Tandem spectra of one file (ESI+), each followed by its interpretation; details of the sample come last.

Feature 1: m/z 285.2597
93.070;499 C7H9+, 95.086;611 C7H11+, 107.087;442 C8H11+, 109.102;761 C8H13+, 121.102;431 C9H13+
133.102;490 C10H13+, 135.118;791 C10H15+, 147.119;701 C11H15+, 149.133;584 C11H17+, 161.134;598 C12H17+
175.149;999 C13H19+, 189.165;678 C14H21+ (C7H12 lost), 203.182;516 C15H23+ (C6H10 lost), 285.260;924 C21H33+ precursor
Annotation: Tentatively pregnanediol, CC(O)C1CCC2C3CCC4CC(O)CCC4(C)C3CCC12C (C21H36O2, [M+H-2H2O]+). (p = 0.52). tR 5.1 min.
Ranked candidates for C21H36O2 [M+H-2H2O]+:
  pregnanediol, CC(O)C1CCC2C3CCC4CC(O)CCC4(C)C3CCC12C (0.52)
  none of these (0.48)

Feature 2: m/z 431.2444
105.070;57 C8H9+, 133.101;94 C10H13+, 135.118;75 C10H15+, 145.103;472 C11H13+, 147.118;226 C11H15+
159.118;192 C12H15+, 161.134;391 C12H17+, 162.137;82, 173.134;106 C13H17+, 187.150;50 C14H19+
199.148;73 C15H19+, 255.212;999 C19H27+, 256.215;233, 431.244;98 C25H35O6+ precursor
Annotation: Likely Androsterone glucuronide, CC12CCC3C(CCC4CC(OC5OC(C(=O)O)C(O)C(O)C5O)CCC43C)C1CCC2=O or a close isomer (C25H38O8, [M+H-2H2O]+). Class: Steroids and steroid derivatives. (p = 0.82). tR 4.9 min.
Ranked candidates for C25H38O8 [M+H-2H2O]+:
  Androsterone glucuronide, CC12CCC3C(CCC4CC(OC5OC(C(=O)O)C(O)C(O)C5O)CCC43C)C1CCC2=O (0.82)
  5alpha-dihydrotestosterone 17-O-(beta-glucuronate), CC12CCC(=O)CC1CCC1C2CCC2(C)C(OC3OC(C(=O)O)C(O)C(O)C3O)CCC12 (0.06)
  none of these (0.12)

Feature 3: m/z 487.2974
263.049;259, 264.057;38, 319.111;577 C17H20O4P+, 320.113;97, 337.122;22
375.174;999 C21H28O4P+, 376.174;181, 377.183;42, 431.236;87 C25H36O4P+ (C4H8 lost), 432.238;55
Annotation: Tentatively CC(C)(C)c1cc2c(c(C(C)(C)C)c1)OP(=O)(O)Oc1c(cc(C(C)(C)C)cc1C(C)(C)C)C2 (C29H43O4P, [M+H]+). A better scan would help confirm this. (p = 0.50). tR 7.7 min.
Ranked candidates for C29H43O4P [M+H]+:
  CC(C)(C)c1cc2c(c(C(C)(C)C)c1)OP(=O)(O)Oc1c(cc(C(C)(C)C)cc1C(C)(C)C)C2 (0.50)
  none of these (0.50)

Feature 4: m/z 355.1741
79.055;87 C6H7+, 83.085;169 C6H11+, 85.029;107 C4H5O2+, 93.070;150 C7H9+, 97.102;83 C7H13+
107.086;115 C8H11+, 135.118;328 C10H15+, 144.104;162, 153.129;999 C10H17O+, 154.132;106
163.001;207, 199.023;431 C6H8NaO6+, 217.033;286 C6H10NaO7+, 355.172;104 C16H28NaO7+ precursor
Annotation: Best ion formula, uncertain: C16H28NaO7+. (p = 0.56). tR 4.6 min.
Ranked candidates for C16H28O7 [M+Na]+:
  CC1CCC(C(C)C)C(OC2OC(C(=O)O)C(O)C(O)C2O)C1 (0.35)
  none of these (0.65)

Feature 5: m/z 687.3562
83.086;28, 157.012;18, 163.002;99 C6H4NaO4+, 179.143;21, 181.012;49 C6H6NaO5+
199.023;655 C6H8NaO6+, 200.026;40, 217.033;242 C6H10NaO7+, 218.038;14, 355.174;999
356.177;194, 357.178;24, 445.139;75, 463.149;23
Annotation: Best ion formula, uncertain: C32H56NaO14+. Class: Organooxygen compounds. (p = 0.86). tR 4.5 min.

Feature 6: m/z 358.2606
81.071;468 C6H9+, 85.030;144 C4H5O2+, 95.086;994 C7H11+, 96.090;215, 137.133;999 C10H17+
138.138;147, 140.002;512, 144.102;249 C7H14NO2+, 155.144;568 C10H19O+, 158.013;361
161.134;151 C12H17+, 200.025;274, 218.036;141, 358.261;684 C19H36NO5+ precursor
Annotation: Likely formula C19H35NO5 ([M+H]+, ion C19H36NO5+). (p = 0.73). tR 4.6 min.

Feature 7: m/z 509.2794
453.218;126 C25H35NaO4P+ (C4H8 lost), 454.229;40, 505.327;17, 509.281;999 C29H43NaO4P+ precursor
Annotation: Likely formula C29H43O4P ([M+Na]+, ion C29H43NaO4P+). Another ion of the same compound would help confirm this. (p = 0.86). tR 7.8 min.

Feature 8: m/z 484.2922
135.119;109, 141.020;503 C6H5O4+, 145.102;198 C11H13+, 147.116;81, 159.029;104 C6H7O5+
161.133;80 C12H17+, 173.135;93 C13H17+, 199.149;90 C15H19+, 215.185;92, 255.212;999 C19H27+
256.214;165, 273.222;423 C19H29O+, 311.220;94, 439.245;81
Annotation: Likely Androsterone glucuronide, CC12CCC3C(CCC4CC(OC5OC(C(=O)O)C(O)C(O)C5O)CCC43C)C1CCC2=O or a close isomer (C25H38O8, [M+NH4]+). Class: Steroids and steroid derivatives. (p = 0.72). tR 4.9 min.
Ranked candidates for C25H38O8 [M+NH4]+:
  Androsterone glucuronide, CC12CCC3C(CCC4CC(OC5OC(C(=O)O)C(O)C(O)C5O)CCC43C)C1CCC2=O (0.72)
  5alpha-dihydrotestosterone 17-O-(beta-glucuronate), CC12CCC(=O)CC1CCC1C2CCC2(C)C(OC3OC(C(=O)O)C(O)C(O)C3O)CCC12 (0.05)
  none of these (0.23)

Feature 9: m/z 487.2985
263.048;355 C13H12O4P+, 264.052;34, 319.111;662 C17H20O4P+, 320.114;137, 337.124;13
375.174;999 C21H28O4P+, 376.177;242, 377.183;40, 393.186;21, 431.238;74 C25H36O4P+ (C4H8 lost)
432.238;29, 485.114;109
Annotation: Tentatively CC(C)(C)c1cc2c(c(C(C)(C)C)c1)OP(=O)(O)Oc1c(cc(C(C)(C)C)cc1C(C)(C)C)C2 (C29H43O4P, [M+H]+). Class: Organic phosphoric acids and derivatives. (p = 0.58). tR 7.8 min.
Ranked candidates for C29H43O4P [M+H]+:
  CC(C)(C)c1cc2c(c(C(C)(C)C)c1)OP(=O)(O)Oc1c(cc(C(C)(C)C)cc1C(C)(C)C)C2 (0.58)
  none of these (0.42)

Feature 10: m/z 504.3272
263.046;63 C13H12O4P+, 319.112;312 C17H20O4P+, 321.118;52, 375.174;999 C21H28O4P+, 376.178;238
377.178;51, 431.235;308 C25H36O4P+ (C4H11N lost), 432.237;122, 453.211;50, 487.297;69 C29H44O4P+ (NH3 lost)
488.307;57
Annotation: Best ion formula, uncertain: C29H47NO4P+. Another ion of the same compound would help confirm this. (p = 0.82). tR 7.8 min.

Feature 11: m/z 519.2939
149.133;67 C11H17+, 157.014;50 C6H5O5+, 163.001;156 C6H4NaO4+, 175.150;73 C13H19+, 181.012;88 C6H6NaO5+
189.166;60 C14H21+, 199.023;999 C6H8NaO6+, 200.026;64, 203.180;57, 217.033;254 C6H10NaO7+
285.259;176, 286.261;52, 517.249;56, 519.293;581 C27H44NaO8+ precursor
Annotation: Likely Pregnanediol glucuronide, CC(O)C1CCC2C3CCC4CC(OC5OC(C(=O)O)C(O)C(O)C5O)CCC4(C)C3CCC12C or a close isomer (C27H44O8, [M+Na]+). Class: Steroids and steroid derivatives. (p = 0.72). tR 5.1 min.
Ranked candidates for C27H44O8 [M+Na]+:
  Pregnanediol glucuronide, CC(O)C1CCC2C3CCC4CC(OC5OC(C(=O)O)C(O)C(O)C5O)CCC4(C)C3CCC12C (0.72)
  none of these (0.28)

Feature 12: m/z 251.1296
91.055;15, 98.974;17, 107.050;22, 121.030;46 C7H5O2+, 135.045;296 C8H7O2+
139.040;350 C7H7O3+, 140.043;47, 145.102;14, 153.056;583 C8H9O3+ (C6H10O lost), 154.060;33
163.110;19, 191.109;33, 209.119;999 C12H17O3+ (C2H2O lost), 210.121;102
Annotation: Likely formula C14H18O4 ([M+H]+, ion C14H19O4+). (p = 0.79). tR 4.8 min.

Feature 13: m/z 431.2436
107.086;88 C8H11+, 119.087;106 C9H11+, 133.102;126 C10H13+, 145.102;557 C11H13+, 146.105;85
147.117;336 C11H15+, 159.118;293 C12H15+, 161.134;504 C12H17+, 162.138;88, 173.134;98 C13H17+
199.150;101 C15H19+, 255.212;999 C19H27+, 256.215;251, 431.242;107 C25H35O6+ precursor
Annotation: Likely Androsterone glucuronide, CC12CCC3C(CCC4CC(OC5OC(C(=O)O)C(O)C(O)C5O)CCC43C)C1CCC2=O or a close isomer (C25H38O8, [M+H-2H2O]+). Class: Steroids and steroid derivatives. (p = 0.82). tR 4.9 min.
Ranked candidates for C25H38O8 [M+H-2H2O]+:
  Androsterone glucuronide, CC12CCC3C(CCC4CC(OC5OC(C(=O)O)C(O)C(O)C5O)CCC43C)C1CCC2=O (0.82)
  5alpha-dihydrotestosterone 17-O-(beta-glucuronate), CC12CCC(=O)CC1CCC1C2CCC2(C)C(OC3OC(C(=O)O)C(O)C(O)C3O)CCC12 (0.06)
  none of these (0.12)

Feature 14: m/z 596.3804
126.056;506 C6H8NO2+, 138.056;682 C7H8NO2+, 144.066;138 C6H10NO3+, 168.068;415 C8H10NO3+, 186.077;364 C8H12NO4+
204.089;999 C8H14NO5+, 205.091;159, 247.171;56 C16H23O2+, 355.265;113 C24H35O2+, 357.275;60
359.156;55, 377.162;78, 535.177;56, 593.331;153
Annotation: Tentatively CC(=O)NC1C(OC2CC3C4CCC(C(C)CCC(=O)O)C4(C)CCC3C3(C)CCC(O)CC23)OC(CO)C(O)C1O or a related isomer (C32H53NO9, [M+H]+). Class: Steroids and steroid derivatives. (p = 0.52). tR 4.7 min.
Ranked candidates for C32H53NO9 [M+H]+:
  CC(=O)NC1C(OC2CC3C4CCC(C(C)CCC(=O)O)C4(C)CCC3C3(C)CCC(O)CC23)OC(CO)C(O)C1O (0.11)
  CC(=O)NC1C(OC2CCC3(C)C(C2)CC(O)C2C3CCC3(C)C(C(C)CCC(=O)O)CCC23)OC(CO)C(O)C1O (0.08)
  CC(=O)NC1C(OC2CC3CC(O)CCC3(C)C3CCC4(C)C(C(C)CCC(=O)O)CCC4C23)OC(CO)C(O)C1O (0.05)
  CC(=O)NC1C(OC2CCC3(C)C(CCC4C3CC(O)C3(C)C(C(C)CCC(=O)O)CCC43)C2)OC(CO)C(O)C1O (0.05)
  CC(=O)NC1C(OC2CCC3(C)C(C2)C(O)CC2C4CCC(C(C)CCC(=O)O)C4(C)CCC23)OC(CO)C(O)C1O (0.04)
  none of these (0.67)

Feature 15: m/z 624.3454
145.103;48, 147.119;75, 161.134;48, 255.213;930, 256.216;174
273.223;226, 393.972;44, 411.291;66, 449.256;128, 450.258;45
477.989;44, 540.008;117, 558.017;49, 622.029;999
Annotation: Best ion formula, uncertain: C32H50NO11+. The call may need more than this one scan. tR 5.7 min.

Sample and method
Species: Homo sapiens
Instrument: maXis
Material: urine
Clinical group: pregnant
Method: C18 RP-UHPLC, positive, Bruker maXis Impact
Treatment: before probiotic supplement
Study: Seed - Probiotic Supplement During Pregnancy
